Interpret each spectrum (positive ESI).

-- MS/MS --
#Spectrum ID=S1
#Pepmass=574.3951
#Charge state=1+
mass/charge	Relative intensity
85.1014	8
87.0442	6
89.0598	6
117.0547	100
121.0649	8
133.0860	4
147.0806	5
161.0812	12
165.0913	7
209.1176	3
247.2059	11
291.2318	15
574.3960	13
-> Fragments with one fitting formula: 121.0649 C8H9O+, 117.0547 C5H9O3+, 89.0598 C4H9O2+, 87.0442 C4H7O2+, 85.1014 C6H13+. Observed at 655 s.

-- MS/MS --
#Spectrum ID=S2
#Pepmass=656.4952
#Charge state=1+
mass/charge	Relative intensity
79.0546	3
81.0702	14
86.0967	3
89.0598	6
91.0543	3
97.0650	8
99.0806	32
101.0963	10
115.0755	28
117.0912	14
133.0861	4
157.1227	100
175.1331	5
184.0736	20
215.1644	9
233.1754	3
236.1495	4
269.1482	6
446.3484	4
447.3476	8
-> Fragments with one fitting formula: 157.1227 C9H17O2+, 117.0912 C6H13O2+, 115.0755 C6H11O2+, 101.0963 C6H13O+, 99.0806 C6H11O+, 97.0650 C6H9O+, 89.0598 C4H9O2+, 81.0702 C6H9+. Observed at 630 s.

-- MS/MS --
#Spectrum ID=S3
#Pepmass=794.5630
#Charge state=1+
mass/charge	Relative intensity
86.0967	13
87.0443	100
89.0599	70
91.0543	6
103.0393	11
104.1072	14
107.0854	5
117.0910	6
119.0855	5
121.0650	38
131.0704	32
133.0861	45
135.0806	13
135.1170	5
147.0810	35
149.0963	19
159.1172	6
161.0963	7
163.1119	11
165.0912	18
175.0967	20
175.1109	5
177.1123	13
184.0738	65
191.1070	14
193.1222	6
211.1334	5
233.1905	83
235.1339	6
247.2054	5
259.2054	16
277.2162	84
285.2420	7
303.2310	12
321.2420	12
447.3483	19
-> Fragments with one fitting formula: 163.1119 C11H15O+, 159.1172 C12H15+, 149.0963 C10H13O+, 135.0806 C9H11O+, 133.0861 C6H13O3+, 131.0704 C6H11O3+, 121.0650 C8H9O+, 104.1072 C5H14NO+, 103.0393 C4H7O3+, 91.0543 C7H7+, 89.0599 C4H9O2+, 87.0443 C4H7O2+, 86.0967 C5H12N+. Possible markers: 133.0861 (polyethylene glycol unit), 89.0599 (polyethylene glycol unit). Observed at 646 s.

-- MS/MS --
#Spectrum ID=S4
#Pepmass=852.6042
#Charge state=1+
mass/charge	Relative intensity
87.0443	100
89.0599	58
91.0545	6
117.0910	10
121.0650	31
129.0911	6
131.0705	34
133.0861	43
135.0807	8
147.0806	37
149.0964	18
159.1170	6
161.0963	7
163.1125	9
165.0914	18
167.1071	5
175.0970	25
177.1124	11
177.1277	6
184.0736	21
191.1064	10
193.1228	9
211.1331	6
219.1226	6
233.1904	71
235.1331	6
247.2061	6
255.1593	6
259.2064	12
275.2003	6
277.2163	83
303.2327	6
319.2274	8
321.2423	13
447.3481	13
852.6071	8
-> Fragments with one fitting formula: 163.1125 C11H15O+, 159.1170 C12H15+, 149.0964 C10H13O+, 135.0807 C9H11O+, 133.0861 C6H13O3+, 131.0705 C6H11O3+, 129.0911 C7H13O2+, 121.0650 C8H9O+, 117.0910 C6H13O2+, 91.0545 C7H7+, 89.0599 C4H9O2+, 87.0443 C4H7O2+. Possible markers: 133.0861 (polyethylene glycol unit), 89.0599 (polyethylene glycol unit). Observed at 652 s.

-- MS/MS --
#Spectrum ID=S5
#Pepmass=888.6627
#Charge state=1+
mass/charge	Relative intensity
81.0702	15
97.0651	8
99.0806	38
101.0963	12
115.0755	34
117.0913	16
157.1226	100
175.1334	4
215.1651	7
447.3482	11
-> Fragments with one fitting formula: 157.1226 C9H17O2+, 117.0913 C6H13O2+, 115.0755 C6H11O2+, 101.0963 C6H13O+, 99.0806 C6H11O+, 97.0651 C6H9O+, 81.0702 C6H9+. Observed at 670 s.

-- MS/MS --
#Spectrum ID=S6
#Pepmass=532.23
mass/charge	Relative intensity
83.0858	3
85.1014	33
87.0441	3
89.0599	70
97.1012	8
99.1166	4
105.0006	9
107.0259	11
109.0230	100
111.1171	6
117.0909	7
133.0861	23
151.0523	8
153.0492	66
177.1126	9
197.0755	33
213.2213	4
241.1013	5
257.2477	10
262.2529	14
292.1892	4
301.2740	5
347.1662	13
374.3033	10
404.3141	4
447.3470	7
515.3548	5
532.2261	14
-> Fragments with one fitting formula: 133.0861 C6H13O3+, 111.1171 C8H15+, 97.1012 C7H13+, 89.0599 C4H9O2+, 85.1014 C6H13+. Possible markers: 133.0861 (polyethylene glycol unit), 89.0599 (polyethylene glycol unit). Observed at 678 s.

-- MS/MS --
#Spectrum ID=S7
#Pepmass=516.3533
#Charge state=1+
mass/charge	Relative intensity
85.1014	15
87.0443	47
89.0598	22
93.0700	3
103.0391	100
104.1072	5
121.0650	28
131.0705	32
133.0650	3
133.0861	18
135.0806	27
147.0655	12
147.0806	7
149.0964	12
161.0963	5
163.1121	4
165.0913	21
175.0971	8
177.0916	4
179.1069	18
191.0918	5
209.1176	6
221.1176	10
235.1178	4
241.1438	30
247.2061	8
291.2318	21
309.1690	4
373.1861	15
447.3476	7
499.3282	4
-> Fragments with one fitting formula: 149.0964 C10H13O+, 135.0806 C9H11O+, 133.0861 C6H13O3+, 131.0705 C6H11O3+, 121.0650 C8H9O+, 103.0391 C4H7O3+, 89.0598 C4H9O2+, 87.0443 C4H7O2+, 85.1014 C6H13+. Possible markers: 133.0861 (polyethylene glycol unit), 89.0598 (polyethylene glycol unit). Observed at 641 s.

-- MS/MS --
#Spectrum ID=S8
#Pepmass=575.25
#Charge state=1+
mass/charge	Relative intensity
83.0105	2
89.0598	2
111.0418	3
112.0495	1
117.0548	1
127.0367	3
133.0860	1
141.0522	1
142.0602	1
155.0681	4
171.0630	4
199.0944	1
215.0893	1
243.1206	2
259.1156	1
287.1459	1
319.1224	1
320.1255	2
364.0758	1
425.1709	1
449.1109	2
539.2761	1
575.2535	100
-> Fragments with one fitting formula: 133.0860 C6H13O3+, 117.0548 C5H9O3+, 89.0598 C4H9O2+. Possible markers: 133.0860 (polyethylene glycol unit), 89.0598 (polyethylene glycol unit). Observed at 660 s.

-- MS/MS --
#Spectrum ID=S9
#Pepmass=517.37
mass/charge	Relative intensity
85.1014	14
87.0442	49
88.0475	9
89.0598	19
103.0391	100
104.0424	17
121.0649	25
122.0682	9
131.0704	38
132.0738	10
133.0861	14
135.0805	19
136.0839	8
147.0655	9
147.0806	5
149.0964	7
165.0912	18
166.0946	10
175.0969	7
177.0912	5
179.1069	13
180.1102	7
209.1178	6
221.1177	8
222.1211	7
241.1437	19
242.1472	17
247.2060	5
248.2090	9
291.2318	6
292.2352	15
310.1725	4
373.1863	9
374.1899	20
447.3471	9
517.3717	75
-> Fragments with one fitting formula: 149.0964 C10H13O+, 135.0805 C9H11O+, 133.0861 C6H13O3+, 131.0704 C6H11O3+, 121.0649 C8H9O+, 103.0391 C4H7O3+, 89.0598 C4H9O2+, 87.0442 C4H7O2+, 85.1014 C6H13+. Possible markers: 89.0598 (polyethylene glycol unit). Observed at 639 s.

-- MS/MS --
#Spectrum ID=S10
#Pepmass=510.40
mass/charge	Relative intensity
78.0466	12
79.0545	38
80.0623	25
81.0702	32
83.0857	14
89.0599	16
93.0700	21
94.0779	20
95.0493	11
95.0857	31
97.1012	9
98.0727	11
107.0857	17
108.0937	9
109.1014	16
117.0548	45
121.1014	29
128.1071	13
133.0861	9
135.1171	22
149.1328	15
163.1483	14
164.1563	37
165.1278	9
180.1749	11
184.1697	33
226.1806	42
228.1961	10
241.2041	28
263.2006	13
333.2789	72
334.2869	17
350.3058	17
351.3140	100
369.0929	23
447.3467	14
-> Fragments with one fitting formula: 165.1278 C11H17O+, 163.1483 C12H19+, 149.1328 C11H17+, 135.1171 C10H15+, 133.0861 C6H13O3+, 128.1071 C7H14NO+, 121.1014 C9H13+, 117.0548 C5H9O3+, 109.1014 C8H13+, 107.0857 C8H11+, 97.1012 C7H13+, 95.0857 C7H11+, 95.0493 C6H7O+, 93.0700 C7H9+, 89.0599 C4H9O2+, 83.0857 C6H11+, 81.0702 C6H9+, 79.0545 C6H7+. Possible markers: 89.0599 (polyethylene glycol unit). Observed at 676 s.

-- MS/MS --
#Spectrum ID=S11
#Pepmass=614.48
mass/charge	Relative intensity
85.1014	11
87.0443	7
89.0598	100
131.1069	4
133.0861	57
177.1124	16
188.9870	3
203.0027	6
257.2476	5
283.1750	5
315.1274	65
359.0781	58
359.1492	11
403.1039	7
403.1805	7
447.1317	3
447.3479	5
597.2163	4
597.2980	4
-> Fragments with one fitting formula: 133.0861 C6H13O3+, 89.0598 C4H9O2+, 87.0443 C4H7O2+, 85.1014 C6H13+. Possible markers: 133.0861 (polyethylene glycol unit), 89.0598 (polyethylene glycol unit). Observed at 660 s.

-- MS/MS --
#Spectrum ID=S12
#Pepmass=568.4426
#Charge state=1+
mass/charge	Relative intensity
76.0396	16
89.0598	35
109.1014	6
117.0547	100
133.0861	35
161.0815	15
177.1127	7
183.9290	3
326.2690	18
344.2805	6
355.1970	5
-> Fragments with one fitting formula: 133.0861 C6H13O3+, 117.0547 C5H9O3+, 109.1014 C8H13+, 89.0598 C4H9O2+, 76.0396 C2H6NO2+. Possible markers: 133.0861 (polyethylene glycol unit), 89.0598 (polyethylene glycol unit). Observed at 686 s.

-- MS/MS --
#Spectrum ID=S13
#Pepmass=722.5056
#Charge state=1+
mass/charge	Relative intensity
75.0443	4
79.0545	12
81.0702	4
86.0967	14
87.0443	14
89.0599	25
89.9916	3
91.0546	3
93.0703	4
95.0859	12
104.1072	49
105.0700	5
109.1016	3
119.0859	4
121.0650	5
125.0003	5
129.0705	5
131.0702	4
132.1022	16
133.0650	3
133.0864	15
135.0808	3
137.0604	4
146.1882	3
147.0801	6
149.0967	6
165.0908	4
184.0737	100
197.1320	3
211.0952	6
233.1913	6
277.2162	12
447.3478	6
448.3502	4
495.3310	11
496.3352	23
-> Fragments with one fitting formula: 149.0967 C10H13O+, 133.0864 C6H13O3+, 132.1022 C6H14NO2+, 121.0650 C8H9O+, 104.1072 C5H14NO+, 95.0859 C7H11+, 89.0599 C4H9O2+, 87.0443 C4H7O2+, 86.0967 C5H12N+, 79.0545 C6H7+. Possible markers: 133.0864 (polyethylene glycol unit), 104.1072 (choline), 89.0599 (polyethylene glycol unit). Observed at 629 s.

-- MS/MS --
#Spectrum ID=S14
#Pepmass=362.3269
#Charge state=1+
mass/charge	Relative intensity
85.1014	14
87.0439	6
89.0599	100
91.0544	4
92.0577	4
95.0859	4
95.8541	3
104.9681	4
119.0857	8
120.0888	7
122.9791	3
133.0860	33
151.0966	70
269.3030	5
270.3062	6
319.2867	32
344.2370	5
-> Fragments with one fitting formula: 133.0860 C6H13O3+, 119.0857 C9H11+, 89.0599 C4H9O2+, 87.0439 C4H7O2+, 85.1014 C6H13+. Possible markers: 133.0860 (polyethylene glycol unit), 89.0599 (polyethylene glycol unit). Observed at 687 s.

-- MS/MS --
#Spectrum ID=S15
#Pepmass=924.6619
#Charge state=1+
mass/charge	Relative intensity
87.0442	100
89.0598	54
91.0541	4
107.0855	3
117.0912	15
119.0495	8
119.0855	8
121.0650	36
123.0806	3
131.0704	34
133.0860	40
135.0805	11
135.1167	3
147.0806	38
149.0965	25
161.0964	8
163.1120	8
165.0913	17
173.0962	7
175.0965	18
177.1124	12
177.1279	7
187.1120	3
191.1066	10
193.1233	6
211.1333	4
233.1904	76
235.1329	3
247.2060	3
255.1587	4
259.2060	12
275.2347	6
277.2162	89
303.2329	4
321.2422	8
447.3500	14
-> Fragments with one fitting formula: 163.1120 C11H15O+, 149.0965 C10H13O+, 135.0805 C9H11O+, 133.0860 C6H13O3+, 131.0704 C6H11O3+, 121.0650 C8H9O+, 119.0855 C9H11+, 117.0912 C6H13O2+, 89.0598 C4H9O2+, 87.0442 C4H7O2+. Possible markers: 133.0860 (polyethylene glycol unit), 89.0598 (polyethylene glycol unit). Observed at 667 s.

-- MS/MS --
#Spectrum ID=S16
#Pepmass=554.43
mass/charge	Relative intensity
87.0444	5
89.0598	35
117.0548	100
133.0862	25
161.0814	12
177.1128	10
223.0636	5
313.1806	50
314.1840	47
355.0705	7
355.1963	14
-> Fragments with one fitting formula: 133.0862 C6H13O3+, 117.0548 C5H9O3+, 89.0598 C4H9O2+. Possible markers: 133.0862 (polyethylene glycol unit), 89.0598 (polyethylene glycol unit). Observed at 674 s.

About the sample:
Organism listed for the study: Pseudonitzschia
Acquired on: Q-Exactive
Setting: coastal seawater site
Extract: unfiltered
Material: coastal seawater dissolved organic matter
Dataset: Pseudonitzschia Metabolomes
Tags: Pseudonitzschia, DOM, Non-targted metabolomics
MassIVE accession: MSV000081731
